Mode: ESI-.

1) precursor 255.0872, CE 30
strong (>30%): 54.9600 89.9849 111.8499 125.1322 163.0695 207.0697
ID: Best ion formula, uncertain: C12H15O6-. A better scan would help confirm this. The spectrum may be mixed. tR 14.1 min.

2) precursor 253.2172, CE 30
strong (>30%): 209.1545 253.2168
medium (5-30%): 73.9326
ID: The ion is C16H29O2-. A better scan would help confirm this. (p = 0.98) The spectrum may be mixed. tR 14.1 min.

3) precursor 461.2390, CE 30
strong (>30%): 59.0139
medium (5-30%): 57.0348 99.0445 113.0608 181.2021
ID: Assigned ions: 113.0608 C6H9O2-, 99.0445 C5H7O2-, 59.0139 C2H3O2-, 57.0348 C3H5O-. Best ion formula, uncertain: C22H37O10-. (p = 0.71) The spectrum may be mixed. tR 14.1 min.

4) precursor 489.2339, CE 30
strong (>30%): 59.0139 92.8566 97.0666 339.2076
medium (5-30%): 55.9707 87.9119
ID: Best ion formula, uncertain: C23H37O11-. A better scan would help confirm this. (p = 0.83) The spectrum may be mixed. tR 14.1 min.

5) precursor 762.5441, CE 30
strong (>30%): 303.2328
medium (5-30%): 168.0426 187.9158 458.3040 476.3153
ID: Fragment formulas: 476.3153 C24H47NO6P-, 303.2328 C20H31O2-. Ion C44H77NO7P-, likely [M-H]- of C44H78NO7P; structure open. Class: Glycerophospholipids. (p = 0.72). tR 14.1 min.

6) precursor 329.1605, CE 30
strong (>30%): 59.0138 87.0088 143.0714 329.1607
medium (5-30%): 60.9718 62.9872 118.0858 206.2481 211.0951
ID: Best ion formula, uncertain: C16H25O7-. A better scan would help confirm this. (p = 0.87) The spectrum may be mixed. tR 14.1 min.

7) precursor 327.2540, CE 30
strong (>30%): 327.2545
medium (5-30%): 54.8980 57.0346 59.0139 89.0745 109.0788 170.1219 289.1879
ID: Fragment formulas: 59.0139 C2H3O2-, 57.0346 C3H5O-. Best ion formula, uncertain: C19H35O4-. The spectrum may be mixed. tR 14.1 min.

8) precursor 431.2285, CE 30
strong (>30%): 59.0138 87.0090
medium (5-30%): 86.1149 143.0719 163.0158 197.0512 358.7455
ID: Peaks explained: 143.0719 C7H11O3-, 87.0090 C3H3O3-, 59.0138 C2H3O2-. Best ion formula, uncertain: C21H35O9-. (p = 0.68) The spectrum may be mixed. tR 14.1 min.

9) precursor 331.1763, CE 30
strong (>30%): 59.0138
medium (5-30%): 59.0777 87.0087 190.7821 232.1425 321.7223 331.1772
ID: The ion is C16H27O7-. A better scan would help confirm this. (p = 0.96) The spectrum may be mixed. tR 14.1 min.

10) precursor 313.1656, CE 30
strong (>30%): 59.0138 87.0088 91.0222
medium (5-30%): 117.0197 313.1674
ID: Best ion formula, uncertain: C16H25O6-. A better scan would help confirm this. (p = 0.84) The spectrum may be mixed. tR 14.1 min.

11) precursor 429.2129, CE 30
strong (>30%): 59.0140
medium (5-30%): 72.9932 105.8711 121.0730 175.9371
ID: Best ion formula, uncertain: C21H33O9-. A better scan would help confirm this. (p = 0.83) The spectrum may be mixed. tR 14.1 min.

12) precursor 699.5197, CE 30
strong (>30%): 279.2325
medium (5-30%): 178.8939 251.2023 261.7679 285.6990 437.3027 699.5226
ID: Best ion formula, uncertain: C43H71O7-. A better scan would help confirm this. (p = 0.73). tR 14.1 min.

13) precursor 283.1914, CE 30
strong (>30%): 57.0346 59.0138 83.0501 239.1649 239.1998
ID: Fragments: 239.1649 C14H23O3-, 59.0138 C2H3O2-. Ion C16H27O4-, likely [M-H]- of C16H28O4; structure open. (p = 0.75) The spectrum may be mixed. tR 14.1 min.

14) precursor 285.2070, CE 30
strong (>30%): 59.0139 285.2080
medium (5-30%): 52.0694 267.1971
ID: Main product ions: 267.1971 C16H27O3-, 59.0139 C2H3O2-. Ion C16H29O4-, likely [M-H]- of C16H30O4; structure open. (p = 0.80) The spectrum may be mixed. tR 14.1 min.

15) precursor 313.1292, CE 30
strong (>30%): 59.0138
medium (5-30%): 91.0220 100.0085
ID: Best ion formula, uncertain: C15H21O7-. A better scan would help confirm this. (p = 0.83) The spectrum may be mixed. tR 14.1 min.

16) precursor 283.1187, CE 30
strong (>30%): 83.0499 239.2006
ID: Best ion formula, uncertain: C14H19O6-. A better scan would help confirm this. (p = 0.87) The spectrum may be mixed. tR 14.1 min.

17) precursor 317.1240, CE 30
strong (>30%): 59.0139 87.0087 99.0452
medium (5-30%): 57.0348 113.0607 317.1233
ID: Assigned ions: 99.0452 C5H7O2-, 87.0087 C3H3O3-, 59.0139 C2H3O2-, 57.0348 C3H5O-. Best ion formula, uncertain: C14H21O8-. (p = 0.57) The spectrum may be mixed. tR 14.1 min.

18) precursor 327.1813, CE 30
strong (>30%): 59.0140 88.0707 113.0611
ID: Fragment formulas: 113.0611 C6H9O2-, 59.0140 C2H3O2-. Best ion formula, uncertain: C17H27O6-. (p = 0.76) The spectrum may be mixed. tR 14.1 min.

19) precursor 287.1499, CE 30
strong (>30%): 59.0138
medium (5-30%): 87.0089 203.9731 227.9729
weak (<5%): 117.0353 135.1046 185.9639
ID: Assigned ions: 117.0353 C8H5O-, 87.0089 C3H3O3-, 59.0138 C2H3O2-. Best ion formula, uncertain: C14H23O6-. (p = 0.57) The spectrum may be mixed. tR 14.1 min.

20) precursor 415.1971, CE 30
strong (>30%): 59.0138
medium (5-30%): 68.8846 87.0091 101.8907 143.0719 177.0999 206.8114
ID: Fragments: 143.0719 C7H11O3-, 87.0091 C3H3O3-, 59.0138 C2H3O2-. Best ion formula, uncertain: C20H31O9-. (p = 0.71) The spectrum may be mixed. tR 14.1 min.

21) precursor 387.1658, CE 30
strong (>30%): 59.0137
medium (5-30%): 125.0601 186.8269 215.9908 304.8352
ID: Main product ions: 125.0601 C7H9O2-, 59.0137 C2H3O2-. Best ion formula, uncertain: C18H27O9-. (p = 0.86) The spectrum may be mixed. tR 14.1 min.

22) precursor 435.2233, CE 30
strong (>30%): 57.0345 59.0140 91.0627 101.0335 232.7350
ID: Best ion formula, uncertain: C20H35O10-. A better scan would help confirm this. (p = 0.88). tR 14.1 min.

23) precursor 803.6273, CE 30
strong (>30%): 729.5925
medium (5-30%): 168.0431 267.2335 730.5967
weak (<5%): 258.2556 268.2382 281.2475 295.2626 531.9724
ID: Fragment formulas: 729.5925 C41H82N2O6P-, 267.2335 C17H31O2-, 168.0431 C4H11NO4P-. Ion C44H88N2O8P-, likely [M+CH3COO]- of C42H85N2O6P; structure open. Class: Sphingolipids. (p = 0.73). tR 14.1 min.

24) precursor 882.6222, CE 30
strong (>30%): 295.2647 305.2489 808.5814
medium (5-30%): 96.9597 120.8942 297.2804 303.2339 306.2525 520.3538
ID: Fragments: 305.2489 C20H33O2-, 303.2339 C20H31O2-, 295.2647 C19H35O2-. Ion C49H89NO10P-, likely [M+CH3COO]- of C47H86NO8P; structure open. Class: Glycerophospholipids. (p = 0.86). tR 14.1 min.

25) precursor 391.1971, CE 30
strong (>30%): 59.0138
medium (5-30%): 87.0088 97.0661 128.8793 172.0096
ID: Assigned ions: 97.0661 C6H9O-, 87.0088 C3H3O3-, 59.0138 C2H3O2-. Best ion formula, uncertain: C18H31O9-. (p = 0.52). tR 14.1 min.

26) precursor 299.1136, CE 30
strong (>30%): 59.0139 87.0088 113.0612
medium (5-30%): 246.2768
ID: Fragments: 87.0088 C3H3O3-, 59.0139 C2H3O2-. Best ion formula, uncertain: C14H19O7-. (p = 0.90) The spectrum may be mixed. tR 14.1 min.

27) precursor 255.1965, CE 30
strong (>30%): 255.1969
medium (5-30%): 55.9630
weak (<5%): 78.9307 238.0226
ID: Best ion formula, uncertain: C15H27O3-. A better scan would help confirm this. The spectrum may be mixed. tR 14.1 min.

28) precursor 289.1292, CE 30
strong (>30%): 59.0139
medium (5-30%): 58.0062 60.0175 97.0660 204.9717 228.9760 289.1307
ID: The ion is C13H21O7-. A better scan would help confirm this. (p = 0.91) The spectrum may be mixed. tR 14.1 min.

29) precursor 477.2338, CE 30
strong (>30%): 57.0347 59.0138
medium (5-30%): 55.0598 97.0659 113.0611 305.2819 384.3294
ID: Fragment formulas: 59.0138 C2H3O2-, 57.0347 C3H5O-. Best ion formula, uncertain: C22H37O11-. (p = 0.68). tR 14.1 min.

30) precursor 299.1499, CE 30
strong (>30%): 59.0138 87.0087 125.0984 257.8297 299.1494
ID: Fragment formulas: 87.0087 C3H3O3-, 59.0138 C2H3O2-. Best ion formula, uncertain: C15H23O6-. (p = 0.54) The spectrum may be mixed. tR 14.1 min.

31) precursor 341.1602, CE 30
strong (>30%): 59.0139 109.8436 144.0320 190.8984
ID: The ion is C17H25O7-. A better scan would help confirm this. The spectrum may be mixed. tR 14.1 min.

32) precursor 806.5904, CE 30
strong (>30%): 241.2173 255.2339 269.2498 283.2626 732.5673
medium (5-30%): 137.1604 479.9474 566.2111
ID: Fragments: 255.2339 C16H31O2-, 241.2173 C15H29O2-. Ion C43H85NO10P-, likely [M+CH3COO]- of C41H82NO8P; structure open. tR 14.1 min.

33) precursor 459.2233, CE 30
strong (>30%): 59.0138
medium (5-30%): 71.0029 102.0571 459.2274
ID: The ion is C22H35O10-. A better scan would help confirm this. (p = 0.91) The spectrum may be mixed. tR 14.1 min.

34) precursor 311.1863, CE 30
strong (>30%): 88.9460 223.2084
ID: The ion is C17H27O5-. A better scan would help confirm this. The spectrum may be mixed. tR 14.1 min.

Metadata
Organism or sample type: Caenorhabditis elegans
Instrument: Thermo Orbitrap ID-X Tribrid
Medium: NGM plates with OP50, 51 mM NaCl
Method: negative mode lipidomics, C18
Time: day 1 adult
Material: whole worms (day 1 adults)
Genotype: wild type
Sample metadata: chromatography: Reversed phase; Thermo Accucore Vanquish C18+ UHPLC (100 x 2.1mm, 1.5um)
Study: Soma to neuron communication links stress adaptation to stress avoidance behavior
